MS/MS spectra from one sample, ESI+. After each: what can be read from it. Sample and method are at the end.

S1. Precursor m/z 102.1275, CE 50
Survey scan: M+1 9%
strong (>30%): 102.128 [C6H16N+ precursor]
medium (5-30%): 74.097 [C4H12N+ loss of C2H4]
weak (<5%): 88.104 57.070 [C4H9+ loss of C2H7N]
Identity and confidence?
Ion C6H16N+, likely [M+H]+ of C6H15N; structure open. Likely class: Organonitrogen compounds. Observed at 14.1 min.
Ranked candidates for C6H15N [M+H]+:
  Triethylamine, CCN(CC)CC, p=0.44
  hexylamine, CCCCCCN, p=0.09
  something else, p=0.47

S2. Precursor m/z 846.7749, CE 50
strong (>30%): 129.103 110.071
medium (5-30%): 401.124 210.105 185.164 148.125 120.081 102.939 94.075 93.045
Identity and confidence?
Fragments with one fitting formula: 129.103 C6H13N2O+, 120.081 C8H10N+, 110.071 C5H8N3+, 93.045 C5H5N2+. Formula: undetermined. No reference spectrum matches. The spectrum may be mixed. Observed at 14.1 min.

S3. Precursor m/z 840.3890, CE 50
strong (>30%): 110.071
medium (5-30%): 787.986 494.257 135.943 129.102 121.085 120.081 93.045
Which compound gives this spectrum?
Fragments with one fitting formula: 129.102 C6H13N2O+, 120.081 C8H10N+, 110.071 C5H8N3+, 93.045 C5H5N2+. Formula: undetermined. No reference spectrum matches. The spectrum may be mixed. Observed at 14.1 min.

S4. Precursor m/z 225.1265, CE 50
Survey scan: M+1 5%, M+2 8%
strong (>30%): 225.127 [C8H21N2O3S+ precursor] 168.069 [C5H14NO3S+ loss of C3H7N] 58.065 [C3H8N+]
medium (5-30%): 142.998
What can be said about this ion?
Best ion formula, uncertain: C8H21N2O3S+. Observed at 14.1 min.

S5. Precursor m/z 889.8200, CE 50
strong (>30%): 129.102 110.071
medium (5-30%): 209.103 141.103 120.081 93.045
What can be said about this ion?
Fragments with one fitting formula: 129.102 C6H13N2O+, 120.081 C8H10N+, 110.071 C5H8N3+, 93.045 C5H5N2+. Formula: undetermined. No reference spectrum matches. The spectrum may be mixed. Observed at 14.1 min.

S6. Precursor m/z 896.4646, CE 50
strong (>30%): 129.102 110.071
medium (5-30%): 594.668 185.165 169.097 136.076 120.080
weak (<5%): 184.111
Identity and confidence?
Fragments with one fitting formula: 169.097 C8H13N2O2+, 136.076 C8H10NO+, 129.102 C6H13N2O+, 110.071 C5H8N3+. Formula: undetermined. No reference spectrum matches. The spectrum may be mixed. Observed at 14.1 min.

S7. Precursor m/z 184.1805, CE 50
strong (>30%): 125.000 86.096 [C5H12N+ loss of C5H10N2]
medium (5-30%): 104.107 98.984 72.081 [C4H10N+] 71.073 60.081 [C3H10N+] 45.033
weak (<5%): 131.150 68.965
What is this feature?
Best ion formula, uncertain: C10H22N3+. The spectrum may be mixed. Observed at 14.1 min.

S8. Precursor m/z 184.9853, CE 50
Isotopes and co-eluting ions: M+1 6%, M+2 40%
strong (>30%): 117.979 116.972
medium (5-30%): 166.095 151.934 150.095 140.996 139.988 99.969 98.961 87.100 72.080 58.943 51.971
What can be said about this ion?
Likely inorganic or metal-containing ion. Observed at 14.1 min.

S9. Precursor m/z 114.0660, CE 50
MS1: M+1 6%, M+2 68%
strong (>30%): 114.066 [C4H8N3O+ precursor] 44.049 [C2H6N+ loss of C2H2N2O]
medium (5-30%): 86.071 [C3H8N3+ loss of CO] 72.081 43.018 [C2H3O+ loss of C2H5N3]
weak (<5%): 47.055
What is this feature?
[M+H]+ of C4H7N3O, probably Creatinine, CN1CC(=O)NC1=N. Likely class: Carboxylic acids and derivatives. Observed at 14.1 min.
Ranked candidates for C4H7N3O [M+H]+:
  Creatinine, CN1CC(=O)NC1=N, p=0.87
  something else, p=0.13

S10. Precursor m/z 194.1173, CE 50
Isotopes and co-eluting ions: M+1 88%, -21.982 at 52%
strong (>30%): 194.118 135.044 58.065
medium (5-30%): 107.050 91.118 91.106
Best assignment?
Mass differences fit C3H9N to 135.044. Fragments with one fitting formula: 58.065 C3H8N+. Formula: undetermined. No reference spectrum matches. Observed at 14.1 min.

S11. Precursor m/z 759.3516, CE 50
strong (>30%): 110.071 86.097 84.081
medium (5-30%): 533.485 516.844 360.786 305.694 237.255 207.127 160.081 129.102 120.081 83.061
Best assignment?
Fragments with one fitting formula: 129.102 C6H13N2O+, 120.081 C8H10N+, 110.071 C5H8N3+, 86.097 C5H12N+, 84.081 C5H10N+, 83.061 C4H7N2+. Formula: undetermined. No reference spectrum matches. The spectrum may be mixed. Observed at 14.1 min.

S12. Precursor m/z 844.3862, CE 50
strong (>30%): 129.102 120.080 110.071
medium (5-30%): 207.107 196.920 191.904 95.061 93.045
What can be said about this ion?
Fragments with one fitting formula: 129.102 C6H13N2O+, 120.080 C8H10N+, 110.071 C5H8N3+, 95.061 C5H7N2+. Formula: undetermined. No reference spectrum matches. The spectrum may be mixed. Observed at 14.1 min.

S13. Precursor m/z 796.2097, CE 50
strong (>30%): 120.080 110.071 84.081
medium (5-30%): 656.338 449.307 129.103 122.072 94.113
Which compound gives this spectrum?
Fragments with one fitting formula: 120.080 C8H10N+, 110.071 C5H8N3+, 84.081 C5H10N+. Formula: undetermined. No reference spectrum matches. The spectrum may be mixed. Observed at 14.1 min.

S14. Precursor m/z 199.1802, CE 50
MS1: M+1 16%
strong (>30%): 74.096 [C4H12N+]
medium (5-30%): 176.893 166.130 100.076 [C5H10NO+ loss of C6H13N] 44.997
Annotation?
Ion C11H23N2O+, likely [M+H]+ of C11H22N2O; structure open. Likely class: Organic carbonic acids and derivatives. Observed at 14.1 min.
Ranked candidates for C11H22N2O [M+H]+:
  3-cyclohexyl-1,1-diethylurea, CCN(CC)C(=O)NC1CCCCC1, p=0.37
  something else, p=0.63

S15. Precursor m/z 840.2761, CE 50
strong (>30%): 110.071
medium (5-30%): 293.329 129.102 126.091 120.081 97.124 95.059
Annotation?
Fragments with one fitting formula: 129.102 C6H13N2O+, 126.091 C7H12NO+, 120.081 C8H10N+, 110.071 C5H8N3+. Formula: undetermined. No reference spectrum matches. The spectrum may be mixed. Observed at 14.1 min.

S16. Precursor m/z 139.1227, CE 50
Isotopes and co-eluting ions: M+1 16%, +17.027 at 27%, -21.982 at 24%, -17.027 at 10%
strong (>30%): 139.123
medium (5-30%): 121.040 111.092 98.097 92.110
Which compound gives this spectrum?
The ion is C8H15N2+. Observed at 14.1 min.

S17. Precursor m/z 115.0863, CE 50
strong (>30%): 72.081 [C4H10N+ loss of HNCO] 70.065 [C4H8N+ loss of CH3NO]
medium (5-30%): 115.087 [C5H11N2O+ precursor] 87.092 [C4H11N2+ loss of CO] 55.054 [C4H7+ loss of CH4N2O] 44.049 [C2H6N+ loss of C3H5NO]
weak (<5%): 98.097
Identity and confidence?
Ion C5H11N2O+, likely [M+H]+ of C5H10N2O; structure open. The spectrum may be mixed. Observed at 14.1 min.

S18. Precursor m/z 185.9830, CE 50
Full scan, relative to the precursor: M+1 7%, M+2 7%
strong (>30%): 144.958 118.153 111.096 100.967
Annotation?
Likely inorganic or metal-containing ion. This scan alone may not settle the call. Observed at 14.1 min.

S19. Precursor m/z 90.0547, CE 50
strong (>30%): 72.081 44.049 [C2H6N+ loss of CH2O2]
medium (5-30%): 73.979 72.077 52.968
Identity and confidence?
Ion C3H8NO2+, likely [M+H]+ of C3H7NO2; structure open. Observed at 14.1 min.
Ranked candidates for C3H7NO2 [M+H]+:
  Sarcosine, CNCC(=O)O, p=0.30
  something else, p=0.70

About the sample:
MS platform: Thermo Orbitrap Exploris 240
Run type: pooled QC
Sample: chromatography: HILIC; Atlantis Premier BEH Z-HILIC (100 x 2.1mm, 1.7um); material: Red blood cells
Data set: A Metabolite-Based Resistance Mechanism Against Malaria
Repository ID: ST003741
